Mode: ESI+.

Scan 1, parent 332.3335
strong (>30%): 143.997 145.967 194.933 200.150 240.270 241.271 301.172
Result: Tentative composition C23H42N+. This scan alone may not settle the call. Retention time: 8.1 min.

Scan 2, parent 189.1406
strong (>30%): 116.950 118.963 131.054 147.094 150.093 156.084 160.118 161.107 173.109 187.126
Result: Precursor loses C3H6 to 147.094. Retention time: 8.1 min.

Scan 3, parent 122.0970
strong (>30%): 106.065 [C7H8N+ (loss of CH4)] 107.074
medium (5-30%): 95.075 108.087 108.974 120.079
Result: [M+H]+ of C8H11N; best candidate, uncertain: N,N-Dimethylaniline, CN(C)c1ccccc1. Likely class: Pyridines and derivatives. Retention time: 8.2 min.
Chance of each structure for C8H11N [M+H]+: N,N-Dimethylaniline, CN(C)c1ccccc1, p=57% | 2,4,6-Trimethylpyridine, Cc1cc(C)nc(C)c1, p=5% | other, p=38%

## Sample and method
Mass spectrometer: maXis
Material: natural product library compound MLS000737867
Method: Bruker maXis qTOF, positive ESI, C18 reversed phase LC-MS/MS
Run type: standard
Dataset: NIH Natural Products Library
